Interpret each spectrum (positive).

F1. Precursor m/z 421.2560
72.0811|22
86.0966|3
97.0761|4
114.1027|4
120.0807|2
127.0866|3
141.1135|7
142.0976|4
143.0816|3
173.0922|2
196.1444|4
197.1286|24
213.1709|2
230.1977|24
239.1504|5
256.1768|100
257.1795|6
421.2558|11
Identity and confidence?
Ion C20H33N6O4+, likely [M+H]+ of C20H32N6O4; structure open. Likely class: Carboxylic acids and derivatives. Estimated probability 0.74. It comes off at 123 s.
Assigned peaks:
- 72.0811 C4H10N+
- 141.1135 C6H13N4+
- 142.0976 C6H12N3O+
- 197.1286 C10H17N2O2+
- 230.1977 C10H24N5O+
- 239.1504 C11H19N4O2+
- 256.1768 C11H22N5O2+
- 421.2558 C20H33N6O4+ precursor

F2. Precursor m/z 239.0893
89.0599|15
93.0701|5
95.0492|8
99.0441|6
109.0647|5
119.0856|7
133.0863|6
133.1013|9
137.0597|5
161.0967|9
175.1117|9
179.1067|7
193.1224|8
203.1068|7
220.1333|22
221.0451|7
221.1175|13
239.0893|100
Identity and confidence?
Tentative composition C10H16NaO5+. Another ion of the same compound would help confirm this. Estimated probability 0.84. It comes off at 125 s.
Assigned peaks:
- 89.0599 C4H9O2+
- 93.0701 C7H9+
- 95.0492 C6H7O+
- 99.0441 C5H7O2+
- 109.0647 C7H9O+
- 119.0856 C9H11+
- 137.0597 C8H9O2+
- 239.0893 C10H16NaO5+ precursor

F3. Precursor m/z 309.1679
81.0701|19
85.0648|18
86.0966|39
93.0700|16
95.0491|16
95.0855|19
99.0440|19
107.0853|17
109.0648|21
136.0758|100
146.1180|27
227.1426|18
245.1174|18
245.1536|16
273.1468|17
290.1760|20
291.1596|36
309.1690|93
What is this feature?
Mass differences fit 2 H2O to 273.1468. Low-mass fragments fit 146.1180 C7H16NO2+, 136.0758 C8H10NO+, 107.0853 C8H11+, 95.0855 C7H11+, 93.0700 C7H9+, 86.0966 C5H12N+, 81.0701 C6H9+. No confident formula. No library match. It comes off at 126 s.

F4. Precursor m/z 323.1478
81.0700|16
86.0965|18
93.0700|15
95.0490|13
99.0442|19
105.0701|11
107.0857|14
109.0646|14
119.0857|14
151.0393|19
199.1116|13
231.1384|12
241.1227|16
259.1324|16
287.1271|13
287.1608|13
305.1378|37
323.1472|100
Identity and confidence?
Mass differences fit H2O to 305.1378, 2 H2O to 287.1271, CH2O2 + H2O to 259.1324. Low-mass fragments fit 119.0857 C9H11+, 107.0857 C8H11+, 105.0701 C8H9+, 99.0442 C5H7O2+, 93.0700 C7H9+, 86.0965 C5H12N+, 81.0700 C6H9+. No confident formula. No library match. It comes off at 127 s.

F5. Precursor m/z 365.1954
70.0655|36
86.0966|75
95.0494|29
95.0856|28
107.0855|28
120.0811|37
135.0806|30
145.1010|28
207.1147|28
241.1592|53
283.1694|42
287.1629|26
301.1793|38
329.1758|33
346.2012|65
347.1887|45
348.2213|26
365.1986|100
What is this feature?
Mass differences fit 2 H2O to 329.1758, CH2O2 + H2O to 301.1793. Low-mass fragments fit 135.0806 C9H11O+, 120.0811 C8H10N+, 107.0855 C8H11+, 95.0856 C7H11+, 95.0494 C6H7O+, 86.0966 C5H12N+, 70.0655 C4H8N+. No confident formula. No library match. It comes off at 128 s.

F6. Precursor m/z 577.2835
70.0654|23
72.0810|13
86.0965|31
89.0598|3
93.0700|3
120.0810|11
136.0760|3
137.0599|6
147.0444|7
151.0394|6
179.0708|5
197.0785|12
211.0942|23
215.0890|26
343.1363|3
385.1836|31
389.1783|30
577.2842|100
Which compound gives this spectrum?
Low-mass fragments fit 136.0760 C8H10NO+, 120.0810 C8H10N+, 93.0700 C7H9+, 89.0598 C4H9O2+, 86.0965 C5H12N+, 72.0810 C4H10N+, 70.0654 C4H8N+. No confident formula. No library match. It comes off at 130 s.

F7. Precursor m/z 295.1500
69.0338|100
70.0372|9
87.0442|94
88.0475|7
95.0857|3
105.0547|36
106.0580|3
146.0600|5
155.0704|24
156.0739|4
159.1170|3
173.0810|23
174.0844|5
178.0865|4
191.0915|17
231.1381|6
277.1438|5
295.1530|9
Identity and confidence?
Tentative composition C11H23N2O7+. This spectrum alone may not be enough to confirm it. Estimated probability 0.60. It comes off at 134 s.
Assigned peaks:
- 69.0338 C4H5O+
- 87.0442 C4H7O2+
- 105.0547 C4H9O3+
- 146.0600 C9H8NO+
- 155.0704 C8H11O3+
- 173.0810 C8H13O4+
- 178.0865 C10H12NO2+
- 191.0915 C8H15O5+
- 295.1530 C11H23N2O7+ precursor

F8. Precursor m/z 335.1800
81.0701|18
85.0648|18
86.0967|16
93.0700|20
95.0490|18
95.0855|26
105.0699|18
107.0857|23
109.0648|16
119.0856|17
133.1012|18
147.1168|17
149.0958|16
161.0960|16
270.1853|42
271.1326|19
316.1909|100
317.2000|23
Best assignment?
Low-mass fragments fit 119.0856 C9H11+, 107.0857 C8H11+, 105.0699 C8H9+, 95.0855 C7H11+, 93.0700 C7H9+, 86.0967 C5H12N+, 85.0648 C5H9O+, 81.0701 C6H9+. No confident formula. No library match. It comes off at 134 s.

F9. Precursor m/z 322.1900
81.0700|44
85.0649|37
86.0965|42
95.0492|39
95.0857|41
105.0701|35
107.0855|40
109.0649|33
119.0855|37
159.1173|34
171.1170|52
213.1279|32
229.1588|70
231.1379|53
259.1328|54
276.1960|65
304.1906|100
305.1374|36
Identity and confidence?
Low-mass fragments fit 171.1170 C13H15+, 119.0855 C9H11+, 109.0649 C7H9O+, 107.0855 C8H11+, 105.0701 C8H9+, 95.0857 C7H11+, 95.0492 C6H7O+, 86.0965 C5H12N+, 85.0649 C5H9O+, 81.0700 C6H9+. No confident formula. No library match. It comes off at 136 s.

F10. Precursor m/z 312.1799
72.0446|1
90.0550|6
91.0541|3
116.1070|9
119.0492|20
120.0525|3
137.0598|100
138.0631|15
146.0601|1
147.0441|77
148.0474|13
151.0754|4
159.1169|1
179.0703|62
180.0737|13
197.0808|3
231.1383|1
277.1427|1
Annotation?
Tentative composition C16H26NO5+. Estimated probability 0.53. It comes off at 137 s.
Assigned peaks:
- 90.0550 C3H8NO2+
- 116.1070 C6H14NO+
- 119.0492 C8H7O+
- 137.0598 C8H9O2+
- 147.0441 C9H7O2+
- 179.0703 C10H11O3+

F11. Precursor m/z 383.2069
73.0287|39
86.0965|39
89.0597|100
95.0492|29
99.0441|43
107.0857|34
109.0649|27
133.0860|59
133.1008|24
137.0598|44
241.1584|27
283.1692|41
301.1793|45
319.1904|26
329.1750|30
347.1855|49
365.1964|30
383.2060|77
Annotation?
Mass differences fit H2O to 365.1964, 2 H2O to 347.1855, 3 H2O to 329.1750, CH2O2 + H2O to 319.1904. Low-mass fragments fit 109.0649 C7H9O+, 107.0857 C8H11+, 99.0441 C5H7O2+, 95.0492 C6H7O+, 89.0597 C4H9O2+, 86.0965 C5H12N+, 73.0287 C3H5O2+. No confident formula. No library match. It comes off at 138 s.

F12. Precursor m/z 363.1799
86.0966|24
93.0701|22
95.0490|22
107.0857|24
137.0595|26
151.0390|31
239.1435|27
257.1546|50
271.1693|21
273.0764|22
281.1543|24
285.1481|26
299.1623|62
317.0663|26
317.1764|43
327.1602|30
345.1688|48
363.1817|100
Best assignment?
Mass differences fit H2O to 345.1688, 2 H2O to 327.1602. Low-mass fragments fit 107.0857 C8H11+, 93.0701 C7H9+, 86.0966 C5H12N+. No confident formula. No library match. It comes off at 140 s.

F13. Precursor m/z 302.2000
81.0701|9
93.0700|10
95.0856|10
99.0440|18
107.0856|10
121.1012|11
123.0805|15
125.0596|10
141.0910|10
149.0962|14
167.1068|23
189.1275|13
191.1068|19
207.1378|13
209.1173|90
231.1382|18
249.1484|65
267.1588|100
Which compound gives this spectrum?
Low-mass fragments fit 123.0805 C8H11O+, 107.0856 C8H11+, 95.0856 C7H11+, 93.0700 C7H9+, 81.0701 C6H9+. No confident formula. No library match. It comes off at 141 s.

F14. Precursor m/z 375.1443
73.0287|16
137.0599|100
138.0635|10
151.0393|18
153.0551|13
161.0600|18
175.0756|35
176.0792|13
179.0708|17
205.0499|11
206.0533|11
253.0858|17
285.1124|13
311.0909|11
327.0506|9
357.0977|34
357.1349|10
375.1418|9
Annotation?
Ion C20H23O7+, likely [M+H]+ of C20H22O7; structure open. Estimated probability 0.81. It comes off at 141 s.
Assigned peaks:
- 73.0287 C3H5O2+
- 137.0599 C8H9O2+
- 151.0393 C8H7O3+
- 153.0551 C8H9O3+
- 161.0600 C10H9O2+
- 175.0756 C11H11O2+
- 179.0708 C10H11O3+
- 205.0499 C11H9O4+
- 253.0858 C16H13O3+
- 285.1124 C17H17O4+ loss of C3H6O3
- 311.0909 C18H15O5+ loss of C2H8O2
- 357.1349 C20H21O6+ loss of H2O
- 375.1418 C20H23O7+ precursor

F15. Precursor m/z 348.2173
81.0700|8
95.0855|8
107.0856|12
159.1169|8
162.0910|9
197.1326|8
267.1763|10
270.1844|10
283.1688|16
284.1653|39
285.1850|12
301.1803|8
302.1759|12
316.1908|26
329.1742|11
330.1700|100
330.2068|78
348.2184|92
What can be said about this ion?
Tentative composition C20H30NO4+. Estimated probability 0.87. It comes off at 143 s.
Assigned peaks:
- 81.0700 C6H9+
- 95.0855 C7H11+
- 107.0856 C8H11+
- 162.0910 C10H12NO+
- 197.1326 C15H17+
- 270.1844 C18H24NO+ loss of C2H6O3
- 283.1688 C19H23O2+ loss of CH7NO2
- 284.1653 C18H22NO2+ loss of C2H8O2
- 285.1850 C19H25O2+ loss of CH5NO2
- 301.1803 C19H25O3+ loss of CH5NO
- 302.1759 C18H24NO3+ loss of C2H6O
- 316.1908 C19H26NO3+ loss of CH4O
- 330.2068 C20H28NO3+ loss of H2O
- 348.2184 C20H30NO4+ precursor

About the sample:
Source given for the study: environmental samples
MS platform: Q Exactive
Study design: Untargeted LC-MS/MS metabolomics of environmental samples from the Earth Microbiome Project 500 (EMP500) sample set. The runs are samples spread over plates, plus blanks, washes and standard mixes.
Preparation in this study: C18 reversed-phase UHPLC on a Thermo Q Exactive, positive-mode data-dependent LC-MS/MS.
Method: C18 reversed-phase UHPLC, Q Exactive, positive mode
Study: EMP 500 Metabolomics
